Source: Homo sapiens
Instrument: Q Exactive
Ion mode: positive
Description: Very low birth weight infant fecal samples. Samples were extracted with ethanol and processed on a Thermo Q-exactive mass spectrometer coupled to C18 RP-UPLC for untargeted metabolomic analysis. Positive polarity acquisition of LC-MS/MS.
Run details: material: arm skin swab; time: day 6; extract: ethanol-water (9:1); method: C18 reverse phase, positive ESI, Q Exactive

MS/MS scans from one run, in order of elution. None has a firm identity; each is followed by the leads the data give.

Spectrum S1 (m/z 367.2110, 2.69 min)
59.0496 <26> = C3H7O+,
71.0494 <25> = C4H7O+,
81.0700 <12> = C6H9+,
93.0699 <20> = C7H9+,
95.0492 <15> = C6H7O+,
95.0855 <14> = C7H11+,
99.0441 <100> = C5H7O2+,
99.0804 <14> = C6H11O+,
101.0597 <12> = C5H9O2+,
107.0855 <16> = C8H11+,
109.0648 <42> = C7H9O+,
119.0855 <13> = C9H11+,
123.0416 <16>,
123.0804 <22>,
125.0596 <19> = C7H9O2+,
127.0753 <14> = C7H11O2+,
137.0960 <20> = C9H13O+,
165.0910 <37> = C10H13O2+,
183.1016 <19> = C10H15O3+,
225.1099 <12>,
349.2003 <10> = C20H29O5+ loss of H2O,
367.2097 <66> = C20H31O6+ precursor
Interpretation: Ion formula C20H31O6+; adduct and structure open. This scan alone may not settle the call. (p = 0.96)

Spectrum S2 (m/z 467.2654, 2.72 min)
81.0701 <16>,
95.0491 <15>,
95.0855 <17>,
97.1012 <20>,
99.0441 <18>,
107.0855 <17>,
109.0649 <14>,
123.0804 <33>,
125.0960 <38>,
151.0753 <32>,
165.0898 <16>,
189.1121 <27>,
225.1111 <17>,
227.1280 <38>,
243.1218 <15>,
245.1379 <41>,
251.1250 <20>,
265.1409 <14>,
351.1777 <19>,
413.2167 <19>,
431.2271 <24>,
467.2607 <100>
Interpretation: Low-mass fragments fit 109.0649 C7H9O+, 107.0855 C8H11+, 97.1012 C7H13+, 95.0855 C7H11+, 81.0701 C6H9+. Formula candidates: C25H39O8+ (81% of fragment height); C26H35N4O4+ (85% of fragment height). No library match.

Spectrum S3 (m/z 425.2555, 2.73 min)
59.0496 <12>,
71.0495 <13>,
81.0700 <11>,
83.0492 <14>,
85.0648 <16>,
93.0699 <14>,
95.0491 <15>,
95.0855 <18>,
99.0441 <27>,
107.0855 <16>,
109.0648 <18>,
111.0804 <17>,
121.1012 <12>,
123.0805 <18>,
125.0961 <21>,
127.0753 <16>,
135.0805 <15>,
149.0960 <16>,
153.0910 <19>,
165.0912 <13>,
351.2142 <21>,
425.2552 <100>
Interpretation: Low-mass fragments fit 107.0855 C8H11+, 95.0855 C7H11+, 93.0699 C7H9+, 83.0492 C5H7O+, 81.0700 C6H9+, 71.0495 C4H7O+, 59.0496 C3H7O+. No confident formula. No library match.

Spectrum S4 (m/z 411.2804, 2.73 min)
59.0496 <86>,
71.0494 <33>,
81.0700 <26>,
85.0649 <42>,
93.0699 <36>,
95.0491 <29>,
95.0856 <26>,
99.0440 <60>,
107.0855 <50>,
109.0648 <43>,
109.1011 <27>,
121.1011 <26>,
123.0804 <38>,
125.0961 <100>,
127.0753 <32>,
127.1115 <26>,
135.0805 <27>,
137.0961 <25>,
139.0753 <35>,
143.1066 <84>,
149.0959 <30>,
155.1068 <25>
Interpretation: Low-mass fragments fit 155.1068 C9H15O2+, 109.1011 C8H13+, 107.0855 C8H11+, 95.0856 C7H11+, 93.0699 C7H9+, 85.0649 C5H9O+, 81.0700 C6H9+, 71.0494 C4H7O+, 59.0496 C3H7O+. No confident formula. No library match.

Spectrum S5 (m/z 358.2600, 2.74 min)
59.0496 <10> = C3H7O+,
71.0494 <11> = C4H7O+,
93.0699 <10> = C7H9+,
95.0856 <12> = C7H11+,
99.0440 <15> = C5H7O2+,
107.0855 <13> = C8H11+,
109.0648 <13> = C7H9O+,
111.0804 <9> = C7H11O+,
123.0804 <11>,
125.0596 <12> = C7H9O2+,
125.0961 <14>,
127.1116 <16> = C8H15O+,
137.0598 <12> = C8H9O2+,
153.0909 <18> = C9H13O2+,
155.1067 <17> = C9H15O2+,
163.1120 <10> = C11H15O+,
191.1066 <10> = C12H15O2+,
209.1172 <100>,
210.1206 <13>,
277.1792 <13> = C17H25O3+ loss of C2H11NO2,
295.1897 <86> = C17H27O4+ loss of C2H9NO,
296.1931 <17>
Interpretation: Ion C19H36NO5+, likely [M+NH4]+ of C19H32O5; structure open. This scan alone may not settle the call. (p = 0.79)

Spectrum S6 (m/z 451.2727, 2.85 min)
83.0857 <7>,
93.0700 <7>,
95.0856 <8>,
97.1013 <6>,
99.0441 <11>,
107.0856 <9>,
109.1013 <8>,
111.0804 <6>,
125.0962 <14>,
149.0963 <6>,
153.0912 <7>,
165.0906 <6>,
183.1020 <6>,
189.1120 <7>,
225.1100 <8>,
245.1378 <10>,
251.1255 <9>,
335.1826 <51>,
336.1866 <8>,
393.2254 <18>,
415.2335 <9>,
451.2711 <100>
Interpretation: Low-mass fragments fit 149.0963 C10H13O+, 109.1013 C8H13+, 107.0856 C8H11+, 97.1013 C7H13+, 95.0856 C7H11+, 93.0700 C7H9+, 83.0857 C6H11+. No confident formula. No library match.

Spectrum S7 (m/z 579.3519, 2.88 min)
59.0496 <10> = C3H7O+,
81.0703 <6> = C6H9+,
83.0495 <6> = C5H7O+,
83.0858 <5> = C6H11+,
89.0600 <5>,
93.0701 <6> = C7H9+,
95.0495 <7> = C6H7O+,
95.0858 <6> = C7H11+,
97.0651 <5> = C6H9O+,
99.0443 <7> = C5H7O2+,
107.0859 <7> = C8H11+,
109.0652 <5> = C7H9O+,
123.0809 <5>,
125.0965 <7>,
133.1016 <5> = C10H13+,
135.0808 <6> = C9H11O+,
143.1070 <5> = C8H15O2+,
149.0968 <6> = C10H13O+,
167.0707 <6> = C9H11O3+,
227.1285 <5> = C12H19O4+,
463.2701 <10> = C26H39O7+,
579.3527 <100> = C32H51O9+ precursor
Interpretation: Best ion formula, uncertain: C32H51O9+. This ion alone may not settle the call. (p = 0.59)

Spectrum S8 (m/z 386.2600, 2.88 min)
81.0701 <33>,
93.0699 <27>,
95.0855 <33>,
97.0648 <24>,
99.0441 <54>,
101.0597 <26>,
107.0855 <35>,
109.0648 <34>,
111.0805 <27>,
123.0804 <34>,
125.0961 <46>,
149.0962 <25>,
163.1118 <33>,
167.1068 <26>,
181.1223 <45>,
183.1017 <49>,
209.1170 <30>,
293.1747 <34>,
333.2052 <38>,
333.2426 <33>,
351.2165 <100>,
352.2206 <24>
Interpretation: Low-mass fragments fit 149.0962 C10H13O+, 111.0805 C7H11O+, 107.0855 C8H11+, 95.0855 C7H11+, 93.0699 C7H9+, 81.0701 C6H9+. No confident formula. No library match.

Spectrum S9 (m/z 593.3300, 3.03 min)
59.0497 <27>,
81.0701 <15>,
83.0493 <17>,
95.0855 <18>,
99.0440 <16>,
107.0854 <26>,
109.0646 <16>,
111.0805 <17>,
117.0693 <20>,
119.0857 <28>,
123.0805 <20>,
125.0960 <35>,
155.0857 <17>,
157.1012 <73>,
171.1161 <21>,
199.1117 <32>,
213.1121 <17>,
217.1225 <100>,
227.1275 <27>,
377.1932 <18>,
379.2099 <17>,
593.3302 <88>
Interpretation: Low-mass fragments fit 171.1161 C13H15+, 157.1012 C12H13+, 155.0857 C12H11+, 119.0857 C9H11+, 117.0693 C9H9+, 107.0854 C8H11+, 95.0855 C7H11+, 83.0493 C5H7O+, 81.0701 C6H9+, 59.0497 C3H7O+. Formula candidates: C32H49O10+ (96% of fragment height). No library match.

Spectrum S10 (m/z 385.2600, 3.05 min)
67.0546 <30> = C5H7+,
71.0858 <37> = C5H11+,
81.0701 <34> = C6H9+,
93.0699 <44> = C7H9+,
95.0855 <100> = C7H11+,
97.0648 <28> = C6H9O+,
97.1012 <32> = C7H13+,
99.0441 <44> = C5H7O2+,
99.0805 <39> = C6H11O+,
107.0855 <44> = C8H11+,
109.1012 <46> = C8H13+,
111.0805 <27> = C7H11O+,
121.1012 <30>,
123.0804 <29>,
125.0961 <59>,
133.1011 <35> = C10H13+,
141.0909 <28> = C8H13O2+,
149.0961 <32> = C10H13O+,
151.1118 <28> = C10H15O+,
275.2002 <61> = C18H27O2+,
293.2105 <41> = C18H29O3+ loss of C3H8O3,
367.2485 <41> = C21H35O5+ loss of H2O
Interpretation: Best ion formula, uncertain: C21H37O6+. (p = 0.56)

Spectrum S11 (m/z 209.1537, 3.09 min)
71.0495 <49> = C4H7O+,
81.0701 <17> = C6H9+,
84.9598 <57>,
85.0649 <15> = C5H9O+,
93.0699 <27> = C7H9+,
95.0855 <17> = C7H11+,
99.0441 <74> = C5H7O2+,
107.0855 <21> = C8H11+,
109.1012 <20> = C8H13+,
111.0805 <15> = C7H11O+ loss of C6H10O,
121.1012 <16>,
123.0804 <100>,
133.1012 <47> = C10H13+ loss of C3H8O2,
135.0804 <18> = C9H11O+ loss of C4H10O,
139.0390 <27>,
143.9969 <19>,
149.1326 <19> = C11H17+ loss of C2H4O2,
151.1118 <65> = C10H15O+ loss of C3H6O,
153.0910 <24> = C9H13O2+ loss of C4H8,
173.1325 <21> = C13H17+ loss of 2 H2O,
191.1430 <19> = C13H19O+ loss of H2O,
209.1536 <26> = C13H21O2+ precursor
Interpretation: Ion C13H21O2+, likely [M+H]+ of C13H20O2; structure open. (p = 0.78).
Possible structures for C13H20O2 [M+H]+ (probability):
- 0.11 CC(=O)C=CC12OC1(C)CCCC2(C)C
- 0.09 3,5,5-trimethyl-4-(3-oxobutyl)cyclohex-2-en-1-one, CC(=O)CCC1C(C)=CC(=O)CC1(C)C
- 0.80 none of these

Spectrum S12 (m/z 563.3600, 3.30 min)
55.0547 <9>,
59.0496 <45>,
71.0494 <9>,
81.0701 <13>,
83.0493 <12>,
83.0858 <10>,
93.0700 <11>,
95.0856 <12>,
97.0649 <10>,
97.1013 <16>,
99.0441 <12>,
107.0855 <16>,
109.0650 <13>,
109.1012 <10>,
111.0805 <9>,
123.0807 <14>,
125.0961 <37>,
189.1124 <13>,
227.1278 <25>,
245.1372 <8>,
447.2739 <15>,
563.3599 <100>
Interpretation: Low-mass fragments fit 109.1012 C8H13+, 109.0650 C7H9O+, 107.0855 C8H11+, 97.1013 C7H13+, 97.0649 C6H9O+, 95.0856 C7H11+, 93.0700 C7H9+, 83.0858 C6H11+, 83.0493 C5H7O+, 81.0701 C6H9+, 71.0494 C4H7O+, 59.0496 C3H7O+, 55.0547 C4H7+. Formula candidates: C32H51O8+ (100% of fragment height). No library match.

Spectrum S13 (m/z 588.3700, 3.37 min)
59.0496 <100> = C3H7O+,
71.0494 <31> = C4H7O+,
81.0700 <31> = C6H9+,
83.0492 <38> = C5H7O+,
85.0648 <23> = C5H9O+,
93.0699 <32> = C7H9+,
95.0491 <54> = C6H7O+,
95.0856 <27> = C7H11+,
97.0647 <24> = C6H9O+,
97.1011 <22> = C7H13+,
99.0440 <22> = C5H7O2+,
107.0854 <42> = C8H11+,
109.0648 <30> = C7H9O+,
109.1011 <25> = C8H13+,
123.0803 <34>,
125.0961 <67>,
127.1117 <25> = C8H15O+,
143.1066 <38> = C8H15O2+,
149.0959 <24> = C10H13O+,
169.1012 <22> = C13H13+,
227.1274 <24> = C12H19O4+,
227.1434 <23> = C16H19O+
Interpretation: Ion C30H54NO10+, likely [M+NH4]+ of C30H50O10; structure open. This scan alone may not settle the call. (p = 0.72)

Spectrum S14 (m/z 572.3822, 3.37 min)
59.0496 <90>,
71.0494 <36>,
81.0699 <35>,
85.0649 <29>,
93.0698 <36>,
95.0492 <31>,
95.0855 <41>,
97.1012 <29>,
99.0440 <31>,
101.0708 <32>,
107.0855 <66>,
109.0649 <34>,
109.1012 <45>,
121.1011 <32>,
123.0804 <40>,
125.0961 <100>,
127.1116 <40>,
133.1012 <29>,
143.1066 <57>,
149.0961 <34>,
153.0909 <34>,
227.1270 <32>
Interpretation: Low-mass fragments fit 133.1012 C10H13+, 109.1012 C8H13+, 109.0649 C7H9O+, 107.0855 C8H11+, 101.0708 C4H9N2O+, 97.1012 C7H13+, 95.0855 C7H11+, 93.0698 C7H9+, 85.0649 C5H9O+, 81.0699 C6H9+, 71.0494 C4H7O+, 59.0496 C3H7O+. No confident formula. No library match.

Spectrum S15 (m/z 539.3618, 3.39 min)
59.0496 <34> = C3H7O+,
81.0701 <45> = C6H9+,
93.0699 <41> = C7H9+,
95.0855 <40> = C7H11+,
97.1012 <59> = C7H13+,
99.0441 <36> = C5H7O2+,
107.0855 <62> = C8H11+,
109.0649 <31> = C7H9O+,
109.1012 <44> = C8H13+,
121.1012 <32>,
125.0961 <100>,
127.1117 <38> = C8H15O+,
133.1012 <28> = C10H13+,
135.0804 <31> = C9H11O+,
143.1066 <47> = C8H15O2+,
147.1168 <30> = C11H15+,
149.0963 <28> = C10H13O+,
151.1116 <34> = C10H15O+,
155.1067 <29> = C9H15O2+,
189.1120 <30> = C9H17O4+,
227.1273 <50> = C12H19O4+,
277.2156 <32> = C18H29O2+
Interpretation: Best ion formula, uncertain: C30H51O8+. (p = 0.88)
